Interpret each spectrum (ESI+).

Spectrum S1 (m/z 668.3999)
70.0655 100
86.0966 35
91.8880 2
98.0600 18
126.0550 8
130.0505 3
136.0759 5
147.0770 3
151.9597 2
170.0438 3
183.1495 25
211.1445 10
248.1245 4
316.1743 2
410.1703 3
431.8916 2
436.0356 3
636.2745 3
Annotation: [M+H]+ of C31H53N7O9; a weak lead is CCC(C)C(N)C(=O)N1CCCC1C(=O)N1CCCC1C(=O)NC(CC(C)C)C(=O)NC(C(=O)NC(CCC(N)=O)C(=O)O)C(C)O or something close to it. Class: Polypeptides. Estimated probability 0.52. Retention 291 s.
Peak formulas, by exact mass: 70.0655: C4H8N+; 86.0966: C5H12N+; 98.0600: C5H8NO+; 126.0550: C6H8NO2+; 136.0759: C8H10NO+; 183.1495: C10H19N2O+; 211.1445: C11H19N2O2+; 248.1245: C9H18N3O5+
Structure candidates for C31H53N7O9 [M+H]+, most likely first: CCC(C)C(N)C(=O)N1CCCC1C(=O)N1CCCC1C(=O)NC(CC(C)C)C(=O)NC(C(=O)NC(CCC(N)=O)C(=O)O)C(C)O: 19%; something else: 81%

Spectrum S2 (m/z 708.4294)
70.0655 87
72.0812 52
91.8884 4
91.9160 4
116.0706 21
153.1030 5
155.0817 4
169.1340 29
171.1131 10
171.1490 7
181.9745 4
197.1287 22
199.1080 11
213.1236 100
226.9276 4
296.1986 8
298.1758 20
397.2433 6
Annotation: [M+H]+ of C34H57N7O9; a weak lead is CC(C)C(NC(=O)C(NC(=O)C1CCCN1C(=O)C(N)C(C)O)C(C)C)C(=O)NC(C(=O)N1CCCC1C(=O)N1CCCC1C(=O)O)C(C)C or something close to it. Class: Polypeptides. Estimated probability 0.52. Retention 301 s.
Peak formulas, by exact mass: 70.0655: C4H8N+; 72.0812: C4H10N+; 116.0706: C5H10NO2+; 153.1030: C8H13N2O+; 155.0817: C7H11N2O2+; 169.1340: C9H17N2O+; 171.1131: C8H15N2O2+; 171.1490: C9H19N2O+; 197.1287: C10H17N2O2+; 199.1080: C9H15N2O3+; 213.1236: C10H17N2O3+; 298.1758: C14H24N3O4+; 397.2433: C18H37O9+
Structure candidates for C34H57N7O9 [M+H]+, most likely first: CC(C)C(NC(=O)C(NC(=O)C1CCCN1C(=O)C(N)C(C)O)C(C)C)C(=O)NC(C(=O)N1CCCC1C(=O)N1CCCC1C(=O)O)C(C)C: 52%; something else: 48%

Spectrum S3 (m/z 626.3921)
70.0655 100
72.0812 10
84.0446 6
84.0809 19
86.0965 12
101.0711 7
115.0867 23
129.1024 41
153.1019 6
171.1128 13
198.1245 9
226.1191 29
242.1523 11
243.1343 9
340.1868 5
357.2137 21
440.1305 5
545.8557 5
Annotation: Fragments with one fitting formula: 171.1128 C8H15N2O2+, 129.1024 C6H13N2O+, 115.0867 C5H11N2O+, 101.0711 C4H9N2O+, 86.0965 C5H12N+, 84.0809 C5H10N+, 84.0446 C4H6NO+, 72.0812 C4H10N+, 70.0655 C4H8N+. Formula: undetermined. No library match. Retention 321 s.

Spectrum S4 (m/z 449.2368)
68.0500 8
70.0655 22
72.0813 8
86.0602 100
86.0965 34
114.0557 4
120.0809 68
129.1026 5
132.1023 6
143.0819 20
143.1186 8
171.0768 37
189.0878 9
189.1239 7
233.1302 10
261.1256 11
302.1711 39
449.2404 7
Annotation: Fragments with one fitting formula: 171.0768 C7H11N2O3+, 143.1186 C7H15N2O+, 143.0819 C6H11N2O2+, 132.1023 C6H14NO2+, 129.1026 C6H13N2O+, 120.0809 C8H10N+, 86.0965 C5H12N+, 86.0602 C4H8NO+, 72.0813 C4H10N+, 70.0655 C4H8N+, 68.0500 C4H6N+. Formula: undetermined. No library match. Retention 327 s.

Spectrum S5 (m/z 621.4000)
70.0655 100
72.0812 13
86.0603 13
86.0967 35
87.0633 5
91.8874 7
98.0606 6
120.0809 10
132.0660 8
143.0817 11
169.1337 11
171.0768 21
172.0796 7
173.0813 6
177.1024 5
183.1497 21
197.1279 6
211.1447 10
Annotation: Fragments with one fitting formula: 171.0768 C7H11N2O3+, 169.1337 C9H17N2O+, 143.0817 C6H11N2O2+, 132.0660 C5H10NO3+, 120.0809 C8H10N+, 98.0606 C5H8NO+, 86.0967 C5H12N+, 86.0603 C4H8NO+, 72.0812 C4H10N+, 70.0655 C4H8N+. Formula: undetermined. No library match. Retention 333 s.

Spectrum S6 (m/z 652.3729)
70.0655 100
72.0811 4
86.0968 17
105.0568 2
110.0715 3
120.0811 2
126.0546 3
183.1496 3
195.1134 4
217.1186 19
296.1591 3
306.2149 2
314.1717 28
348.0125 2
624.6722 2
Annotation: Fragments with one fitting formula: 86.0968 C5H12N+, 70.0655 C4H8N+. Formula: undetermined. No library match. Retention 336 s.

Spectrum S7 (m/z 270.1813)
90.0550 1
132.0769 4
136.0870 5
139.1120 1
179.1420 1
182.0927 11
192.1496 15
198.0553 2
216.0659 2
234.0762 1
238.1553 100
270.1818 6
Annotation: Ion formula probably C13H24N3O3+. This scan alone may not settle the call. Estimated probability 0.70. Retention 341 s.
Peak formulas, by exact mass: 136.0870: C7H10N3+; 182.0927: C8H12N3O2+ (loss of C5H12O); 192.1496: C11H18N3+ (loss of C2H6O3); 238.1553: C12H20N3O2+ (loss of CH4O); 270.1818: precursor

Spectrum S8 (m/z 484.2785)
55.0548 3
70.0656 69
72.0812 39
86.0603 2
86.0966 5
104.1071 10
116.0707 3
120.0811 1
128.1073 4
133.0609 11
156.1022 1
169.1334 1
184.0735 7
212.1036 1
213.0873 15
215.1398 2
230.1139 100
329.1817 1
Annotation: Fragments with one fitting formula: 104.1071 C5H14NO+, 86.0966 C5H12N+, 72.0812 C4H10N+, 70.0656 C4H8N+. Formula: undetermined. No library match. Retention 344 s.

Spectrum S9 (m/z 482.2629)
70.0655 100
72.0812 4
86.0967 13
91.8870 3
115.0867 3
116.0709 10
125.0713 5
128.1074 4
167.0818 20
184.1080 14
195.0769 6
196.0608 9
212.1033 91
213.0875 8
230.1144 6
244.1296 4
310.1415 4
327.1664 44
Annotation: Fragments with one fitting formula: 167.0818 C8H11N2O2+, 116.0709 C5H10NO2+, 86.0967 C5H12N+, 70.0655 C4H8N+. Formula: undetermined. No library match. Retention 351 s.

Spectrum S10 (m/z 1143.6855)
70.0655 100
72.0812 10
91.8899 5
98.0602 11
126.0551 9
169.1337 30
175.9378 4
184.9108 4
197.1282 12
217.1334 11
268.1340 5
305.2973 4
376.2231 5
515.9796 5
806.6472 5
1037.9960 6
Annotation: [2M+H]+ of C30H45N5O6; a weak lead is CC(C)CC(NC(=O)C(Cc1ccccc1)NC(=O)C1CCCN1C(=O)C1CCCN1C(=O)C(N)C(C)C)C(=O)O or something close to it. Class: Polypeptides. Another ion of the same compound would help confirm this. Estimated probability 0.51. Retention 381 s.
Peak formulas, by exact mass: 70.0655: C4H8N+; 72.0812: C4H10N+; 98.0602: C5H8NO+; 126.0551: C6H8NO2+; 169.1337: C9H17N2O+; 197.1282: C10H17N2O2+; 217.1334: C13H17N2O+; 268.1340: C17H18NO2+; 376.2231: C20H30N3O4+

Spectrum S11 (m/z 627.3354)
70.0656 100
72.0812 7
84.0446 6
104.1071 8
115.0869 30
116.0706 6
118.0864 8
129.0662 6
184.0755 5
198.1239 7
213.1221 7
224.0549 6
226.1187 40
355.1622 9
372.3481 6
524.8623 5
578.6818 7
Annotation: Fragments with one fitting formula: 129.0662 C5H9N2O2+, 118.0864 C5H12NO2+, 116.0706 C5H10NO2+, 115.0869 C5H11N2O+, 104.1071 C5H14NO+, 84.0446 C4H6NO+, 72.0812 C4H10N+, 70.0656 C4H8N+. Formula: undetermined. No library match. Retention 388 s.

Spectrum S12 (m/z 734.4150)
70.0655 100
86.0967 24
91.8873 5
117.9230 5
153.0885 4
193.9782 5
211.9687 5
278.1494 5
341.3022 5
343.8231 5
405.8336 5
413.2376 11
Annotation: Fragments with one fitting formula: 86.0967 C5H12N+, 70.0655 C4H8N+. Formula: undetermined. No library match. Retention 389 s.

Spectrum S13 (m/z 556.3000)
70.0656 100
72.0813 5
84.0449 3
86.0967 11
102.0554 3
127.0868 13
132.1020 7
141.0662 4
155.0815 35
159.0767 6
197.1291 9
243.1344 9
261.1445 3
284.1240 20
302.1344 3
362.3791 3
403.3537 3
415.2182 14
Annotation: Fragments with one fitting formula: 159.0767 C6H11N2O3+, 155.0815 C7H11N2O2+, 132.1020 C6H14NO2+, 127.0868 C6H11N2O+, 86.0967 C5H12N+, 72.0813 C4H10N+, 70.0656 C4H8N+. Formula: undetermined. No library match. Retention 391 s.

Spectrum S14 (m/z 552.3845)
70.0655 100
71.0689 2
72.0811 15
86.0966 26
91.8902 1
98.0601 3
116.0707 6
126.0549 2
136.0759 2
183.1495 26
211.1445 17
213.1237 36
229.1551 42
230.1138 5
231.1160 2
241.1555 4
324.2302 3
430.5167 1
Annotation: Fragments with one fitting formula: 116.0707 C5H10NO2+, 86.0966 C5H12N+, 72.0811 C4H10N+, 70.0655 C4H8N+. Formula: undetermined. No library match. Retention 392 s.

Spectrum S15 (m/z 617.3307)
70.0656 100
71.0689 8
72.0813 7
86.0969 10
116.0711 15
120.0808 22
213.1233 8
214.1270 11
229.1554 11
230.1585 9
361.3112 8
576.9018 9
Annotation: Fragments with one fitting formula: 120.0808 C8H10N+, 116.0711 C5H10NO2+, 86.0969 C5H12N+, 72.0813 C4H10N+, 70.0656 C4H8N+. Formula: undetermined. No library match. Retention 393 s.

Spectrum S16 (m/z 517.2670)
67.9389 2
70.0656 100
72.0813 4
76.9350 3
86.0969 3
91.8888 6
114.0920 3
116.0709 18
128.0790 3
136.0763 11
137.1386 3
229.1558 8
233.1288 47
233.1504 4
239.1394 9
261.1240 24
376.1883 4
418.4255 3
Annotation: Fragments with one fitting formula: 136.0763 C8H10NO+, 116.0709 C5H10NO2+, 70.0656 C4H8N+. Formula: undetermined. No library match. Retention 393 s.

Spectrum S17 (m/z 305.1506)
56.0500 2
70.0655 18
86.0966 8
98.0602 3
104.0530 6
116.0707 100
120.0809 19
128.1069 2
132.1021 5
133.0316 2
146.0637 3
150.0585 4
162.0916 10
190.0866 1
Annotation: [M+H]+ of C16H20N2O4; probably CC(=O)NC(Cc1ccccc1)C(=O)N1CCCC1C(=O)O or a near isomer. Class: Carboxylic acids and derivatives. Estimated probability 0.74. Retention 394 s.
Peak formulas, by exact mass: 70.0655: C4H8N+; 86.0966: C5H12N+; 116.0707: C5H10NO2+; 120.0809: C8H10N+; 132.1021: C6H14NO2+; 162.0916: C10H12NO+
Structure candidates for C16H20N2O4 [M+H]+, most likely first: CC(=O)NC(Cc1ccccc1)C(=O)N1CCCC1C(=O)O: 74%; something else: 26%

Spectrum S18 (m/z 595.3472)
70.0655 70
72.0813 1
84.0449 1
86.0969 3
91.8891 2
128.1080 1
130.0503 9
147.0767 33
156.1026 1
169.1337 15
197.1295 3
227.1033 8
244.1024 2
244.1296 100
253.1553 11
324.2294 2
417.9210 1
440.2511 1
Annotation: Fragments with one fitting formula: 169.1337 C9H17N2O+, 147.0767 C5H11N2O3+, 130.0503 C5H8NO3+, 70.0655 C4H8N+. Formula: undetermined. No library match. Retention 395 s.

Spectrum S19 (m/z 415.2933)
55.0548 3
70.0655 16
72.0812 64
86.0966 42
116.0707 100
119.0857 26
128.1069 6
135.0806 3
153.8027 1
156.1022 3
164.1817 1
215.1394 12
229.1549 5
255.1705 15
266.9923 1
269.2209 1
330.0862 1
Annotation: Fragments with one fitting formula: 128.1069 C7H14NO+, 119.0857 C9H11+, 116.0707 C5H10NO2+, 86.0966 C5H12N+, 72.0812 C4H10N+, 70.0655 C4H8N+. Ranked ion formulas (unconfirmed): C18H44N2O6P+ 0.17. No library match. Retention 399 s.

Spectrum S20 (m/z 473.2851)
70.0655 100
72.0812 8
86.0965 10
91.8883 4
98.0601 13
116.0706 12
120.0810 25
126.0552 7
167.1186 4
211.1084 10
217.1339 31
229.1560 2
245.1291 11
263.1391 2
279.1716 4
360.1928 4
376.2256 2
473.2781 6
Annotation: Fragments with one fitting formula: 126.0552 C6H8NO2+, 120.0810 C8H10N+, 116.0706 C5H10NO2+, 98.0601 C5H8NO+, 86.0965 C5H12N+, 72.0812 C4H10N+, 70.0655 C4H8N+. Ranked ion formulas (unconfirmed): C23H41N2O8+ 0.13. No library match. Retention 402 s.

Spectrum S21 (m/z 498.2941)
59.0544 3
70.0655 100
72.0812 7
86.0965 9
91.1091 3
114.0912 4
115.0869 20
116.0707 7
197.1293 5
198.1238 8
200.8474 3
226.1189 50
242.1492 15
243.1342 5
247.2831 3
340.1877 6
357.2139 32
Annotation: Fragments with one fitting formula: 116.0707 C5H10NO2+, 115.0869 C5H11N2O+, 86.0965 C5H12N+, 72.0812 C4H10N+, 70.0655 C4H8N+. Ranked ion formulas (unconfirmed): C26H41N3NaO5+ 0.10. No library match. Retention 406 s.

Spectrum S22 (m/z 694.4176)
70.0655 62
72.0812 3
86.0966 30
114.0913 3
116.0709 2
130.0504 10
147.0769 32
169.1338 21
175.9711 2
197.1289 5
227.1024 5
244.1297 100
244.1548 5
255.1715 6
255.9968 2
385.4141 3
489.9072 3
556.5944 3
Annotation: Ion formula probably C33H56N7O9+. Estimated probability 0.61. Retention 417 s.
Peak formulas, by exact mass: 70.0655: C4H8N+; 86.0966: C5H12N+; 130.0504: C5H8NO3+; 147.0769: C5H11N2O3+; 169.1338: C9H17N2O+; 197.1289: C10H17N2O2+; 227.1024: C10H15N2O4+; 244.1297: C10H18N3O4+; 244.1548: C12H22NO4+; 255.1715: C13H23N2O3+

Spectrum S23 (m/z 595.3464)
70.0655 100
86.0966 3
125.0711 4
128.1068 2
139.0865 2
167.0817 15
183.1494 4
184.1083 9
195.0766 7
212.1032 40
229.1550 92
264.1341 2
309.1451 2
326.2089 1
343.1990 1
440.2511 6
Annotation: Fragments with one fitting formula: 167.0817 C8H11N2O2+, 70.0655 C4H8N+. Formula: undetermined. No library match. Retention 426 s.

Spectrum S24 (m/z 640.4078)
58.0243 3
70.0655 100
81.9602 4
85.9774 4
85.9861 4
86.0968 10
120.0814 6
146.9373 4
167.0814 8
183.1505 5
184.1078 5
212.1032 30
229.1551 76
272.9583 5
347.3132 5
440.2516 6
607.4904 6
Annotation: Fragments with one fitting formula: 120.0814 C8H10N+, 86.0968 C5H12N+, 70.0655 C4H8N+. Formula: undetermined. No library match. Retention 426 s.

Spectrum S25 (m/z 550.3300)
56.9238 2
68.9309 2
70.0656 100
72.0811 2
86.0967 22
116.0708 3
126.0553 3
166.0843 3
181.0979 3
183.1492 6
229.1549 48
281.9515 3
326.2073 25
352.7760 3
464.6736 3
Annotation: Fragments with one fitting formula: 86.0967 C5H12N+, 70.0656 C4H8N+. Formula: undetermined. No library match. Retention 438 s.

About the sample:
Source given for the study: 818|Bacteroides thetaiotaomicron
Instrument: Q Exactive
Study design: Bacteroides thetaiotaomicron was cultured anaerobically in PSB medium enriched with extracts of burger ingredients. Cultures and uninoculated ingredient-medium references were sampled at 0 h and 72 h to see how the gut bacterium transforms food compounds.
Sample: extract: C18 SPE, methanol-water (1:1); time: 72 h; medium: PSB; treatment: Beef extract; method: C18 reverse phase, positive mode, Q Exactive
Dataset: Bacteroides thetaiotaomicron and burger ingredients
